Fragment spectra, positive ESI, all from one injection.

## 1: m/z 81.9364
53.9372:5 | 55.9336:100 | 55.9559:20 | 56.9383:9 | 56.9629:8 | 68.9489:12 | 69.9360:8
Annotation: Reads as inorganic or metal-containing ion. Confidence 0.80. Elutes at 0.3 min.

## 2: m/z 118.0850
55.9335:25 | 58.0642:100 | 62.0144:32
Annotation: Ion formula C5H12NO2+; adduct and structure open. Likely class: Carboxylic acids and derivatives. Confidence 0.93. Elutes at 0.3 min.
Fragment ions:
58.0642 C3H8N+ loss of C2H4O2

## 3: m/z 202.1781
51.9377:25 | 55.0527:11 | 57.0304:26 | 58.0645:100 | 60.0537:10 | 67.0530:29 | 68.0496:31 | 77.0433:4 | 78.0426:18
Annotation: Likely formula C11H23NO2 ([M+H]+, ion C11H24NO2+). Confidence 0.74. Elutes at 0.4 min.
Fragment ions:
55.0527 C4H7+
58.0645 C3H8N+
67.0530 C5H7+
68.0496 C4H6N+

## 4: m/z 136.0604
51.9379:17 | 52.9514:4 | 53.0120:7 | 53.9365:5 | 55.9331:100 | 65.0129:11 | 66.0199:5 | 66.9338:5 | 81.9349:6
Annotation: Tentative composition C5H6N5+. Much of the strong signal is not assigned to this ion. Elutes at 0.5 min.

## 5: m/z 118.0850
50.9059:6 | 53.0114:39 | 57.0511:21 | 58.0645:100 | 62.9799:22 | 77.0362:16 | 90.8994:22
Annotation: Ion formula C5H12NO2+; adduct and structure open. Much of the strong signal is not assigned to this ion. Elutes at 0.5 min.

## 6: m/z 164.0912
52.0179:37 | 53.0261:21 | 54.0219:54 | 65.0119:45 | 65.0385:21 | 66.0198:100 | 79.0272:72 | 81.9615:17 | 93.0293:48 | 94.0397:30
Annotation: Tentatively 6-dimethylaminopurine, CN(C)c1ncnc2nc[nH]c12 (C7H9N5, [M+H]+). Confidence 0.53. Elutes at 0.6 min.
Candidates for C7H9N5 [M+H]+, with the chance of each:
6-dimethylaminopurine, CN(C)c1ncnc2nc[nH]c12, p=53%
N,N-dimethylpurin-4-amine, CN(C)C12N=CN=CC1=NC=N2, p=5%
none of these, p=42%
Fragment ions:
52.0179 C3H2N+
65.0119 C3HN2+ loss of C4H9N3
79.0272 C4H3N2+ loss of C3H7N3
94.0397 C4H4N3+ loss of C3H6N2

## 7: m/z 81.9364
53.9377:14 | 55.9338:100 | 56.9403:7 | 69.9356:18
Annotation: Reads as inorganic or metal-containing ion. Confidence 0.80. Elutes at 0.7 min.

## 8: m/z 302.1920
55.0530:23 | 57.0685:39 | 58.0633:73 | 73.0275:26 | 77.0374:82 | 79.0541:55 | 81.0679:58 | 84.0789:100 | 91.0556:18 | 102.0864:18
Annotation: Likely formula C15H27NO5 ([M+H]+, ion C15H28NO5+). Confidence 0.78. Elutes at 0.7 min.
Candidates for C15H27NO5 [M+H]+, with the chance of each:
CC1(C)CC(OC(=O)CCC(=O)O)CC(C)(C)N1CCO, p=11%
CC1(C)CC(O)CC(C)(C)N1CCOC(=O)CCC(=O)O, p=4%
none of these, p=85%
Fragment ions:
55.0530 C4H7+
57.0685 C4H9+
58.0633 C3H8N+
73.0275 C3H5O2+
77.0374 C6H5+
79.0541 C6H7+
84.0789 C5H10N+

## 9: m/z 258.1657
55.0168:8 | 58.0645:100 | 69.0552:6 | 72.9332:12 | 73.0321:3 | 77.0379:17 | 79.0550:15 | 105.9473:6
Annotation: By mass alone: 79.0550 C6H7+, 58.0645 C3H8N+, 55.0168 C3H3O+. Elutes at 0.8 min.

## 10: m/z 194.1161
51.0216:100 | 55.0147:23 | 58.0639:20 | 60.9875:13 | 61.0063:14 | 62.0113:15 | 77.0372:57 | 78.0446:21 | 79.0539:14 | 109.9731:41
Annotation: Likely formula C11H15NO2 ([M+H]+, ion C11H16NO2+). Confidence 0.88. Elutes at 0.9 min.
Candidates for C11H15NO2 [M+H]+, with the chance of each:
3,4-Methylenedioxy-N-methylamphetamine (MDMA), CNC(C)Cc1ccc2c(c1)OCO2, p=13%
1,3-Benzodioxolylbutanamine, CCC(N)Cc1ccc2c(c1)OCO2, p=7%
none of these, p=80%
Fragment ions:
51.0216 C4H3+
58.0639 C3H8N+
77.0372 C6H5+
79.0539 C6H7+

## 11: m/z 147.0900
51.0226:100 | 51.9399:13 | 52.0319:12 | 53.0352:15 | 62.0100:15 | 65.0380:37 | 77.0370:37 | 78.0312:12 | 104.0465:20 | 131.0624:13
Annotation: Likely formula C9H10N2 ([M+H]+, ion C9H11N2+). This scan alone may not settle the call. Confidence 0.93. Elutes at 1.0 min.
Candidates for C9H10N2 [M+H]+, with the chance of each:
Dimethylbenzimidazole, Cc1cc2nc[nH]c2cc1C, p=17%
none of these, p=83%
Fragment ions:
51.0226 C4H3+ loss of C5H8N2
65.0380 C5H5+ loss of C4H6N2
77.0370 C6H5+ loss of C3H6N2

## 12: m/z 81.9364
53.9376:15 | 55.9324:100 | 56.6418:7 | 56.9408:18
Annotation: Reads as inorganic or metal-containing ion. Confidence 0.80. Elutes at 1.0 min.

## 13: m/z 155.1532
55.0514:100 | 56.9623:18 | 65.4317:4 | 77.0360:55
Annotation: Ion formula C9H19N2+; adduct and structure open. This scan alone may not settle the call. Much of the strong signal is not assigned to this ion. Elutes at 1.0 min.

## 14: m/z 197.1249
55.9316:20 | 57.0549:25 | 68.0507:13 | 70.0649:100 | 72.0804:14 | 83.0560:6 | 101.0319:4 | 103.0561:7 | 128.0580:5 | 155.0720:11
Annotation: By mass alone: 72.0804 C4H10N+, 70.0649 C4H8N+. Commonly read as 70.0649 (proline immonium), though other structures fit. Elutes at 1.1 min.

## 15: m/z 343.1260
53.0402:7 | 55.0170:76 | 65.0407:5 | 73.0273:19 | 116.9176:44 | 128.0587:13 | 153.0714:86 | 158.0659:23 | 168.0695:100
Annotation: Tentative composition C16H20N2NaO5+. This ion alone may not settle the call. Elutes at 1.1 min.

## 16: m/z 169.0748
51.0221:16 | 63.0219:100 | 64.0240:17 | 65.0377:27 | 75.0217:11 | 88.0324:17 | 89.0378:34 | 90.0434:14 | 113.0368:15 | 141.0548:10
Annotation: Tentatively Norharman, c1ccc2c(c1)[nH]c1cnccc12 (C11H8N2, [M+H]+). Confidence 0.52. Elutes at 1.1 min.
Candidates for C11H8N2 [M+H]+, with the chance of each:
Norharman, c1ccc2c(c1)[nH]c1cnccc12, p=52%
C1=Cc2c[nH]c3cccc(c23)C=N1, p=4%
none of these, p=44%
Fragment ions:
51.0221 C4H3+
63.0219 C5H3+
65.0377 C5H5+
89.0378 C7H5+ loss of C4H4N2
113.0368 C9H5+ loss of C2H4N2

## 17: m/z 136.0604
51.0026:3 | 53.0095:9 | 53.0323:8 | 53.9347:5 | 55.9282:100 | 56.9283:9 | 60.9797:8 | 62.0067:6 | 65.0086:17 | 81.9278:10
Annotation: Ion formula C5H6N5+; adduct and structure open. Much of the strong signal is not assigned to this ion. Elutes at 1.2 min.

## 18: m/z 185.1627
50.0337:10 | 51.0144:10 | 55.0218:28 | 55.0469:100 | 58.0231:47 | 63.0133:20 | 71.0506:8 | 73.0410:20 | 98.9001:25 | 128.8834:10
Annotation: Tentative composition C10H21N2O+. This scan alone may not settle the call. Much of the strong signal is not assigned to this ion. Elutes at 1.2 min.

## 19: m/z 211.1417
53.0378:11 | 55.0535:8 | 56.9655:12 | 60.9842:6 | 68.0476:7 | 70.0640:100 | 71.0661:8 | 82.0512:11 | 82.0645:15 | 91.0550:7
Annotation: Likely formula C11H18N2O2 ([M+H]+, ion C11H19N2O2+). Confidence 0.77. Elutes at 1.2 min.
Candidates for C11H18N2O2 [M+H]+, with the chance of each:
Cyclo(proline-leucine), CC(C)CC1NC(=O)C2CCCN2C1=O, p=12%
none of these, p=88%
Fragment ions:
53.0378 C4H5+
55.0535 C4H7+
70.0640 C4H8N+
82.0645 C5H8N+
91.0550 C7H7+

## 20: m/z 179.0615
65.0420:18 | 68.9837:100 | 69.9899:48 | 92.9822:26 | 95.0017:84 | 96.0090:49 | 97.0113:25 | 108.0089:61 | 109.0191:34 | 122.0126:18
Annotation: Tentative composition C9H11N2S+. This scan alone may not settle the call. Much of the strong signal is not assigned to this ion. Elutes at 1.3 min.

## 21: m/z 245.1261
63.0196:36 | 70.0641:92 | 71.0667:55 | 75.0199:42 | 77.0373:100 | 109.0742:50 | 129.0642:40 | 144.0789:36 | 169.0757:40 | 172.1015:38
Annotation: Likely formula C14H16N2O2 ([M+H]+, ion C14H17N2O2+). This scan alone may not settle the call. Confidence 0.83. Elutes at 1.4 min.
Fragment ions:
70.0641 C4H8N+
77.0373 C6H5+
109.0742 C6H9N2+
129.0642 C5H9N2O2+
144.0789 C10H10N+
169.0757 C11H9N2+ loss of C3H8O2

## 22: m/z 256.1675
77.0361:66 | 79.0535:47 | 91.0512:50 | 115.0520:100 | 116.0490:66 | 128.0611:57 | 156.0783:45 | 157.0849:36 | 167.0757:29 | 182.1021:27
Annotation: Tentative composition C17H22NO+. This scan alone may not settle the call. Much of the strong signal is not assigned to this ion. Elutes at 1.4 min.

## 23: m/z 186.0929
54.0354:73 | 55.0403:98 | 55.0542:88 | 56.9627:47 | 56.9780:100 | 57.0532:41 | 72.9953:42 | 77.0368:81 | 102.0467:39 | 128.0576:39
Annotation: By mass alone: 55.0542 C4H7+. Formula candidates: C9H16NOS+ (54% of fragment height). Elutes at 1.5 min.

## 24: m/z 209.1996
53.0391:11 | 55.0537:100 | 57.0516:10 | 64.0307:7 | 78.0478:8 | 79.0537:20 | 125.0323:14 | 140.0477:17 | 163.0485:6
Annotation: Ion formula C13H25N2+; adduct and structure open. This scan alone may not settle the call. Confidence 0.95. Elutes at 1.6 min.
Candidates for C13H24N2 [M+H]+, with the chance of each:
N,N'-dicyclohexylmethanimidamide, C(=NC1CCCCC1)NC1CCCCC1, p=12%
none of these, p=88%
Fragment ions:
53.0391 C4H5+
55.0537 C4H7+
79.0537 C6H7+

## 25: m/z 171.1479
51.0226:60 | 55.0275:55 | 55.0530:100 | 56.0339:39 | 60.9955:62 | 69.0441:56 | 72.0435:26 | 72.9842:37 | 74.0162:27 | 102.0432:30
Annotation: Likely formula C9H18N2O ([M+H]+, ion C9H19N2O+). This scan alone may not settle the call. Confidence 0.87. Elutes at 1.6 min.
Fragment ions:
51.0226 C4H3+
55.0275 C2H3N2+
55.0530 C4H7+
69.0441 C3H5N2+
72.0435 C3H6NO+ loss of C6H13N

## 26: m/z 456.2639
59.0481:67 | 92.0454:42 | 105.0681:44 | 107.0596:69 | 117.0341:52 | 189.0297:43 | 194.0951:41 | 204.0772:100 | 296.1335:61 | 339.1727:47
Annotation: By mass alone: 59.0481 C3H7O+. Elutes at 1.7 min.

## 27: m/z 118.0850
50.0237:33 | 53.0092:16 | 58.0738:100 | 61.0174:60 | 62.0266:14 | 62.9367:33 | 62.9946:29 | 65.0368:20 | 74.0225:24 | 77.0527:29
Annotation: Ion formula C5H12NO2+; adduct and structure open. This scan alone may not settle the call. Much of the strong signal is not assigned to this ion. Elutes at 1.7 min.

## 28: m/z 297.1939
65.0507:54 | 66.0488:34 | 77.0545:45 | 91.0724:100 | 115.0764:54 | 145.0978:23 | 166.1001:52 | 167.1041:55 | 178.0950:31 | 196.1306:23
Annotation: Ion formula C19H25N2O+; adduct and structure open. This scan alone may not settle the call. Much of the strong signal is not assigned to this ion. Elutes at 1.7 min.

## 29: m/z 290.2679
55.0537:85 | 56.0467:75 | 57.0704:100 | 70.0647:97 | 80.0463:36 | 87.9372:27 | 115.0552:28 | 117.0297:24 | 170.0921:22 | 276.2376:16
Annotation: Likely formula C16H35NO3 ([M+H]+, ion C16H36NO3+). This scan alone may not settle the call. Confidence 0.73. Elutes at 1.7 min.
Fragment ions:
55.0537 C4H7+
57.0704 C4H9+
70.0647 C4H8N+

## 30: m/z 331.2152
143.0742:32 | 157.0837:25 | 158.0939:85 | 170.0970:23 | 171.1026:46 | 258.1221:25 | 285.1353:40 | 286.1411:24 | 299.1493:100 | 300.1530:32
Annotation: Tentative composition C23H27N2+. This scan alone may not settle the call. Much of the strong signal is not assigned to this ion. Elutes at 1.8 min.

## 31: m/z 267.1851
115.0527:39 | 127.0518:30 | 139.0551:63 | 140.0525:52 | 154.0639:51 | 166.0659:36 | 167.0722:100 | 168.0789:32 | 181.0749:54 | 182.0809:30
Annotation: Probably not a sample metabolite as such: calcium adduct ion, CaC14H29NO+. Confidence 0.55. Elutes at 1.8 min.

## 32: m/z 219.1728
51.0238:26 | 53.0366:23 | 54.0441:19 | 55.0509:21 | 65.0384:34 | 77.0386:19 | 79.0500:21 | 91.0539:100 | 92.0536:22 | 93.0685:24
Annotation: Ion formula C15H23O+; adduct and structure open. This scan alone may not settle the call. Confidence 0.96. Elutes at 1.8 min.
Fragment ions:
51.0238 C4H3+
65.0384 C5H5+
77.0386 C6H5+
91.0539 C7H7+
93.0685 C7H9+

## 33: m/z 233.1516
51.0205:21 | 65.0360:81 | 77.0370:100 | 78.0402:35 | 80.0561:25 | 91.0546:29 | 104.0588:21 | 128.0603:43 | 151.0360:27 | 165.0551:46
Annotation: Ion formula C15H21O2+; adduct and structure open. This scan alone may not settle the call. Much of the strong signal is not assigned to this ion. Elutes at 1.8 min.

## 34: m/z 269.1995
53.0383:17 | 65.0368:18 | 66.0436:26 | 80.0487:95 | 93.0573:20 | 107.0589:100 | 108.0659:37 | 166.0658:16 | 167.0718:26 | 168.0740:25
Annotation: Likely 6PPD, CC(C)CC(C)Nc1ccc(Nc2ccccc2)cc1 (C18H24N2, [M+H]+). Confidence 0.87. Elutes at 1.9 min.
Candidates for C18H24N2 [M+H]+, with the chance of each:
6PPD, CC(C)CC(C)Nc1ccc(Nc2ccccc2)cc1, p=87%
4-N-hexan-2-yl-1-N-phenylbenzene-1,4-diamine, CCCCC(C)Nc1ccc(Nc2ccccc2)cc1, p=4%
none of these, p=9%
Fragment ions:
53.0383 C4H5+
65.0368 C5H5+
80.0487 C5H6N+
107.0589 C6H7N2+

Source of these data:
Organism: Antarctic bacteria
Mass spectrometer: Agilent QTOF
Medium: ES
Data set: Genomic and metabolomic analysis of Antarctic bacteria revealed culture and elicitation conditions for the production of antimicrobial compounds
